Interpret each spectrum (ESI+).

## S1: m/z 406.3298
strong (>30%): 360.3239 [C22H43NNaO+ loss of CH2O2]
medium (5-30%): 361.3271 406.3297 [precursor]
ID: C23H45NNaO3+; most likely C23H45NO3 as [M+Na]+. No structure assigned. Retention 7.8 min.
Possible structures for C23H45NO3 [M+Na]+ (probability): 0.26 Serinolamide A, CCCCCCCCCCCCCC=CCCC(=O)N(C)C(CO)COC; 0.04 11-(dodecanoylamino)undecanoic acid, CCCCCCCCCCCC(=O)NCCCCCCCCCCC(=O)O; 0.70 none of these

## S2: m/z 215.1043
strong (>30%): 134.0715 [C7H8N3+ loss of C3H3N3] 146.0714 [C8H8N3+ loss of C2H3N3] 147.0667 [C7H7N4+ loss of C3H4N2] 148.0868 [C8H10N3+ loss of C2HN3] 151.9408 173.0824 [C9H9N4+ loss of CH2N2] 174.0777 [C8H8N5+ loss of C2H3N] 175.0981 [C9H11N4+ loss of CN2] 176.1059 187.0981 188.0931 [C9H10N5+ loss of HCN] 189.1132 215.1047 [precursor]
medium (5-30%): 122.0715 [C6H8N3+ loss of C4H3N3] 128.1075 132.0558 [C7H6N3+ loss of C3H5N3] 133.9305 149.9406 161.0824 [C8H9N4+ loss of C2H2N2] 169.9517 170.1174 172.0868 174.0901 [C9H10N4+•] 174.1030 174.9570 175.0849 [C8H9N5+•] 192.0191 199.0981
ID: Ion formula probably C10H11N6+. This spectrum alone may not be enough to confirm it. Retention 7.7 min.

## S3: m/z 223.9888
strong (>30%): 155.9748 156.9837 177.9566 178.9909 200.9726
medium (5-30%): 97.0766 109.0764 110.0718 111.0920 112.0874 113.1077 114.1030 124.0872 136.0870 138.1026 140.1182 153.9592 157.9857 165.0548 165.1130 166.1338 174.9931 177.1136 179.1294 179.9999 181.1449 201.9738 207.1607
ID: Reads as inorganic or metal-containing ion. A better scan would help confirm this. Retention 7.8 min.

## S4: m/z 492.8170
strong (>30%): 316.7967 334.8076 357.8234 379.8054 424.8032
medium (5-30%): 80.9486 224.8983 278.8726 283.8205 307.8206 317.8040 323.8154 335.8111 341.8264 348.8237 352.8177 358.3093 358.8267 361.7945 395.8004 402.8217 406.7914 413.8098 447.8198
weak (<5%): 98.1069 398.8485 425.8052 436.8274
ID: Reads as inorganic or metal-containing ion. Retention 7.7 min.

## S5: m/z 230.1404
strong (>30%): 188.0931 [C9H10N5+ loss of C3H6] 230.1403 [precursor]
medium (5-30%): 95.0610 [C5H7N2+] 109.0765 [C6H9N2+] 110.0718 [C5H8N3+] 112.0873 [C5H10N3+] 122.0716 [C6H8N3+] 134.0715 [C7H8N3+ loss of C5H8N2] 136.0870 [C7H10N3+ loss of C5H6N2] 146.0714 [C8H8N3+ loss of C4H8N2] 147.0666 [C7H7N4+ loss of C5H9N] 148.0869 [C8H10N3+ loss of C4H6N2] 149.0823 [C7H9N4+ loss of C5H7N] 151.0980 [C7H11N4+ loss of C5H5N] 161.0822 [C8H9N4+ loss of C4H7N] 162.1022 [C9H12N3+ loss of C3H4N2] 163.0979 [C8H11N4+ loss of C4H5N] 173.0824 [C9H9N4+ loss of C3H7N] 175.0979 [C9H11N4+ loss of C3H5N] 187.0982 [C10H11N4+ loss of C2H5N] 189.1003 189.1147 [C10H13N4+ loss of C2H3N] 190.1086 [C9H12N5+ loss of C3H4] 191.1170 [C9H13N5+•] 202.1091 [C10H12N5+ loss of C2H4] 204.1248 [C10H14N5+ loss of C2H2] 213.1132 214.1101 [C11H12N5+ loss of CH4]
ID: Ion formula probably C12H16N5+. This spectrum alone may not be enough to confirm it. Retention 7.6 min.

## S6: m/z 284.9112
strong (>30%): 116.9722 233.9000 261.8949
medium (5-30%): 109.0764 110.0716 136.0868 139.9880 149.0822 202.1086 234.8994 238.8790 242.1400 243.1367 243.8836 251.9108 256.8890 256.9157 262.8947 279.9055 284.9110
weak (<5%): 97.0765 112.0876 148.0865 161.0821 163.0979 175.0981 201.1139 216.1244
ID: Reads as inorganic or metal-containing ion. Retention 7.8 min.

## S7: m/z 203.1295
strong (>30%): 161.0823 [C8H9N4+ loss of C3H6] 162.0898 [C8H10N4+•] 162.1028 [C9H12N3+ loss of C2H3N] 163.0979 [C8H11N4+ loss of C3H4] 175.0980 [C9H11N4+ loss of C2H4] 203.1293 [precursor]
medium (5-30%): 95.0610 [C5H7N2+] 109.0765 [C6H9N2+ loss of C5H6N2] 110.0717 [C5H8N3+ loss of C6H7N] 111.9687 112.9671 120.0559 [C6H6N3+ loss of C5H9N] 121.0763 [C7H9N2+ loss of C4H6N2] 122.0716 [C6H8N3+ loss of C5H7N] 124.0872 [C6H10N3+ loss of C5H5N] 129.9792 134.0715 [C7H8N3+ loss of C4H7N] 135.0666 [C6H7N4+ loss of C5H8] 136.0870 [C7H10N3+ loss of C4H5N] 137.0822 [C6H9N4+ loss of C5H6] 146.0714 [C8H8N3+ loss of C3H7N] 148.0868 [C8H10N3+ loss of C3H5N] 160.0870 [C9H10N3+ loss of C2H5N] 162.0776 164.1057 [C8H12N4+•] 177.1136 185.0826 187.0984 [C10H11N4+ loss of CH4]
ID: Ion formula probably C11H15N4+. This spectrum alone may not be enough to confirm it. Retention 7.7 min.

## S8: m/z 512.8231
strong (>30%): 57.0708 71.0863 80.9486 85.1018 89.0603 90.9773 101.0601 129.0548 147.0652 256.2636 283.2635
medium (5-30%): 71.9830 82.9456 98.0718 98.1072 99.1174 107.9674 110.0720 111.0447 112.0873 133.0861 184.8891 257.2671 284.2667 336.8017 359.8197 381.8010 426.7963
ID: Small ions: 133.0861 C6H13O3+, 129.0548 C6H9O3+, 112.0873 C5H10N3+, 111.0447 C6H7O2+, 101.0601 C5H9O2+, 99.1174 C7H15+, 98.0718 C4H8N3+, 89.0603 C4H9O2+, 85.1018 C6H13+, 71.0863 C5H11+. Retention 7.7 min.

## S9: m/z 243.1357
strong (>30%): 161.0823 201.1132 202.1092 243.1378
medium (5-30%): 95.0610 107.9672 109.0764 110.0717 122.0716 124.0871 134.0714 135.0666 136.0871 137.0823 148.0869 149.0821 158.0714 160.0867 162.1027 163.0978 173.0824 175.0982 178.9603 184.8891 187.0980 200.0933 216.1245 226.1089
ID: Losses from the precursor: NH3 to 226.1089, HCN to 216.1245. Small ions: 162.1027 C9H12N3+, 158.0714 C9H8N3+, 148.0869 C8H10N3+, 136.0871 C7H10N3+, 134.0714 C7H8N3+, 124.0871 C6H10N3+, 122.0716 C6H8N3+, 110.0717 C5H8N3+, 109.0764 C6H9N2+, 95.0610 C5H7N2+. Retention 7.7 min.

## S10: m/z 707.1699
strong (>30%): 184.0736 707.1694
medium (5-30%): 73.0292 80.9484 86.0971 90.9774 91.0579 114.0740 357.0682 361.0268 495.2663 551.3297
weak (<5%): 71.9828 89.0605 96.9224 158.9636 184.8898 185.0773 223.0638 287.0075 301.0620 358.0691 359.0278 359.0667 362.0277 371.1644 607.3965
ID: Small ions: 86.0971 C5H12N+, 73.0292 C3H5O2+. Retention 7.9 min.

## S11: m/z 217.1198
strong (>30%): 80.9486 134.0715 [C7H8N3+ loss of C3H5N3] 151.9409 175.0980 [C9H11N4+ loss of CH2N2] 176.0932 [C8H10N5+ loss of C2H3N] 217.1209 [precursor]
medium (5-30%): 95.0610 [C5H7N2+] 109.0765 [C6H9N2+] 110.0717 [C5H8N3+] 122.0716 [C6H8N3+ loss of C4H5N3] 133.0762 [C8H9N2+ loss of C2H4N4] 135.0667 [C6H7N4+ loss of C4H6N2] 136.0871 [C7H10N3+ loss of C3H3N3] 148.0869 [C8H10N3+ loss of C2H3N3] 149.0823 [C7H9N4+ loss of C3H4N2] 153.9373 158.0714 [C9H8N3+ loss of CH5N3] 160.0867 [C9H10N3+ loss of CH3N3] 163.0982 [C8H11N4+ loss of C2H2N2] 173.0824 [C9H9N4+ loss of CH4N2] 174.1023 176.1057 [C9H12N4+•] 177.1007 [C8H11N5+•] 177.1139 189.1136 190.1092 [C9H12N5+ loss of HCN] 199.0981 201.1145
ID: Ion formula probably C10H13N6+. Retention 7.7 min.

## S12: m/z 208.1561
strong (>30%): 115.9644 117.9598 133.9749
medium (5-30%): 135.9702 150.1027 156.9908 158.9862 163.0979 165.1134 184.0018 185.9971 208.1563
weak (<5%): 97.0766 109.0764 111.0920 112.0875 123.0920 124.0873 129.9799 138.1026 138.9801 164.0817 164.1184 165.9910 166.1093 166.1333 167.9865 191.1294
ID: Ion formula probably C10H18N5+. This spectrum alone may not be enough to confirm it. Some main peaks are unassigned, so the spectrum may be mixed. Retention 8.0 min.

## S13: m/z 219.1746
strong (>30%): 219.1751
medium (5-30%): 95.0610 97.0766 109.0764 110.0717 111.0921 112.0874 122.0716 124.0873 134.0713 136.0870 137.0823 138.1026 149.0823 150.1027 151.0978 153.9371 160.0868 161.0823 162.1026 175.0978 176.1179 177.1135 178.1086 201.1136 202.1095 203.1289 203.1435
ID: Small ions: 162.1026 C9H12N3+, 150.1027 C8H12N3+. Retention 7.7 min.

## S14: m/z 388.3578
strong (>30%): 105.0703 [C8H9+] 122.0967 [C8H12N+]
medium (5-30%): 123.1002 388.3572 [precursor]
weak (<5%): 57.0708 71.0863 85.1019 89.0603 95.0861 106.0737
ID: Tentatively N-(2-phenylethyl)octadecanamide, CCCCCCCCCCCCCCCCCC(=O)NCCc1ccccc1 or a related isomer (C26H45NO, [M+H]+). This structure is predicted, not taken from a compound database. Likely class: Fatty Acyls. Retention 7.8 min.
Possible structures for C26H45NO [M+H]+ (probability): 0.68 N-(2-phenylethyl)octadecanamide, CCCCCCCCCCCCCCCCCC(=O)NCCc1ccccc1 (in silico); 0.32 none of these

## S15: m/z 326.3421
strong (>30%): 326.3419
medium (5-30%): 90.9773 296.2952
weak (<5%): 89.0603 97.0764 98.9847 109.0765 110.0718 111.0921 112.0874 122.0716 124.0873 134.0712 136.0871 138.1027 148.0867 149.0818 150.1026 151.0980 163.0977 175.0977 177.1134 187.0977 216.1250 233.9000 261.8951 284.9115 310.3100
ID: Small ions: 124.0873 C6H10N3+, 122.0716 C6H8N3+, 112.0874 C5H10N3+, 111.0921 C6H11N2+, 110.0718 C5H8N3+, 109.0765 C6H9N2+, 97.0764 C5H9N2+, 89.0603 C4H9O2+. Retention 7.8 min.

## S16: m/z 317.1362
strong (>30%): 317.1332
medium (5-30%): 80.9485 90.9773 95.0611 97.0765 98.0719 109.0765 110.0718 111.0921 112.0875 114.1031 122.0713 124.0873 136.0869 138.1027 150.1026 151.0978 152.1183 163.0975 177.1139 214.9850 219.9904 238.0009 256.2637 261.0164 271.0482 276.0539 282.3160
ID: Small ions: 152.1183 C8H14N3+, 150.1026 C8H12N3+, 138.1027 C7H12N3+, 136.0869 C7H10N3+, 124.0873 C6H10N3+, 122.0713 C6H8N3+, 114.1031 C5H12N3+, 112.0875 C5H10N3+, 111.0921 C6H11N2+, 110.0718 C5H8N3+, 109.0765 C6H9N2+, 98.0719 C4H8N3+, 97.0765 C5H9N2+, 95.0611 C5H7N2+. Retention 7.7 min.

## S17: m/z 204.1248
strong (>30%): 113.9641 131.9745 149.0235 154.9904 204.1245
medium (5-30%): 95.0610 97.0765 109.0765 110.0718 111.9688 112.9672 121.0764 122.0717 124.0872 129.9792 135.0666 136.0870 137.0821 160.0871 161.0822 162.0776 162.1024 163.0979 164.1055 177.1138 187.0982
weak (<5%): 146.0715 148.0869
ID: Ion formula probably C10H14N5+. This spectrum alone may not be enough to confirm it. Some main peaks are unassigned, so the spectrum may be mixed. Retention 7.7 min.

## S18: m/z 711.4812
strong (>30%): 347.2195 [C19H32NaO4+] 711.4811 [precursor]
medium (5-30%): 79.0544 [C6H7+] 118.0503 403.2462 [C22H36NaO5+] 683.4855 [C40H68NaO7+ loss of CO]
weak (<5%): 72.0453 79.0492 80.9485 82.9455 90.9771 184.8892 319.2246 [C18H32NaO3+] 348.2222 404.2474 684.4899
ID: Ion formula probably C41H68NaO8+. Retention 7.7 min.

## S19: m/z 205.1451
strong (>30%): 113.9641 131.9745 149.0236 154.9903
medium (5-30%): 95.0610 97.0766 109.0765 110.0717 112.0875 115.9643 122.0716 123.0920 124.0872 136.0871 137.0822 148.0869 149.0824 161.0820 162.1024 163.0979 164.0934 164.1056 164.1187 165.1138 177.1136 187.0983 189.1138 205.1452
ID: Losses from the precursor: C3H6 to 163.0979. Small ions: 165.1138 C8H13N4+, 164.1187 C9H14N3+, 162.1024 C9H12N3+, 149.0824 C7H9N4+, 148.0869 C8H10N3+, 136.0871 C7H10N3+, 124.0872 C6H10N3+, 123.0920 C7H11N2+, 122.0716 C6H8N3+, 112.0875 C5H10N3+, 110.0717 C5H8N3+, 109.0765 C6H9N2+, 97.0766 C5H9N2+, 95.0610 C5H7N2+. Retention 7.7 min.

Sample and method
Organism: Mus musculus
MS platform: Q Exactive Plus
Treatment: acetamiprid
Material: cells
Strain: Neuro-2a
Data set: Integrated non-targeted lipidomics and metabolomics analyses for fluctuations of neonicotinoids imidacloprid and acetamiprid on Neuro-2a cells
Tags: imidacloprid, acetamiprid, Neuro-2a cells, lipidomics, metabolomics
